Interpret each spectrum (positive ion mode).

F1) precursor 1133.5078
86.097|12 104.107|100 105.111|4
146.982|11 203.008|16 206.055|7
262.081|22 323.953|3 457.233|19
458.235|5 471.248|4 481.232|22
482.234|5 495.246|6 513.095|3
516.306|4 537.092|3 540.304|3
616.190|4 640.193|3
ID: Fragments with one fitting formula: 104.107 C5H14NO+, 86.097 C5H12N+. Possible markers: 104.107 (choline). No formula scored well. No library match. tR 18.4 min.

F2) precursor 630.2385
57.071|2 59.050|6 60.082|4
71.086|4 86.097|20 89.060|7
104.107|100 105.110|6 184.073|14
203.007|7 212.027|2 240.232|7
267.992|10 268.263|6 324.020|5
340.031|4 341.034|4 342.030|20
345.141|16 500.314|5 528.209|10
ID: Fragments with one fitting formula: 104.107 C5H14NO+, 89.060 C4H9O2+, 86.097 C5H12N+, 59.050 C3H7O+. Possible markers: 104.107 (choline). No formula scored well. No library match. tR 18.4 min.

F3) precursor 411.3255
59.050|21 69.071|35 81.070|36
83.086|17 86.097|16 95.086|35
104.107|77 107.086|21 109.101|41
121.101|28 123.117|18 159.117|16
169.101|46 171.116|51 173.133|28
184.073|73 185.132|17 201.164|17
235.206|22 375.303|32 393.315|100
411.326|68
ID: Losses from the precursor: H2O to 393.315. Fragments with one fitting formula: 173.133 C13H17+, 169.101 C13H13+, 159.117 C12H15+, 123.117 C9H15+, 121.101 C9H13+, 109.101 C8H13+, 107.086 C8H11+, 104.107 C5H14NO+, 95.086 C7H11+, 86.097 C5H12N+, 83.086 C6H11+, 81.070 C6H9+, 69.071 C5H9+, 59.050 C3H7O+. Possible markers: 104.107 (choline). No formula scored well. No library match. tR 18.4 min.

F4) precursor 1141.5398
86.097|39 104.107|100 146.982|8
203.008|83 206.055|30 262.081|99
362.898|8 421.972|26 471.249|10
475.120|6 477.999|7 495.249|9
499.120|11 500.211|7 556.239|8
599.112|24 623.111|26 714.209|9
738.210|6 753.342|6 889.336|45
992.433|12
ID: Fragments with one fitting formula: 104.107 C5H14NO+, 86.097 C5H12N+. Possible markers: 104.107 (choline). No formula scored well. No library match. tR 18.3 min.

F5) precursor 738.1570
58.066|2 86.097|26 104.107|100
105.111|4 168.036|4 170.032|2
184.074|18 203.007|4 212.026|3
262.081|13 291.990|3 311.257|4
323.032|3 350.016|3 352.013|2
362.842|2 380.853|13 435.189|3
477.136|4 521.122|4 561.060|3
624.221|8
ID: Fragments with one fitting formula: 104.107 C5H14NO+, 86.097 C5H12N+. Possible markers: 104.107 (choline). No formula scored well. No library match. tR 18.4 min.

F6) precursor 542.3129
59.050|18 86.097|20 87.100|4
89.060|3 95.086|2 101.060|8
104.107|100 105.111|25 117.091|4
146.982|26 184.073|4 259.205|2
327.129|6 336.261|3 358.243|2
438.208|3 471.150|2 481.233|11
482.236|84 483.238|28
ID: Fragments with one fitting formula: 104.107 C5H14NO+, 101.060 C5H9O2+, 86.097 C5H12N+, 59.050 C3H7O+. Possible markers: 104.107 (choline). No formula scored well. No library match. tR 18.4 min.

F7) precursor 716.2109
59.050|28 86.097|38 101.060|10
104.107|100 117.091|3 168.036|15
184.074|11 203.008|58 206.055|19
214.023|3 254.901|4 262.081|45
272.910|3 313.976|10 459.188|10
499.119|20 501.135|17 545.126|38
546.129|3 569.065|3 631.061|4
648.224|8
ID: Fragments with one fitting formula: 104.107 C5H14NO+, 101.060 C5H9O2+, 86.097 C5H12N+, 59.050 C3H7O+. Possible markers: 104.107 (choline). No formula scored well. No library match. tR 18.4 min.

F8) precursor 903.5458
86.097|4 104.107|45(C5H14NO+) 311.258|100(C19H35O3+)
312.261|12
ID: Tentatively the lipid LPE 16:1 (C21H42NO7P, [2M+H]+). This ion alone may not settle the call. tR 18.4 min.

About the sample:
Organism or sample type: Bathymodiolus azoricus
Acquired on: Q Exactive
Preparation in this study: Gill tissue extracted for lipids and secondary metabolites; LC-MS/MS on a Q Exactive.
Material: gill tissue
Dataset: Bathymodiolus comp
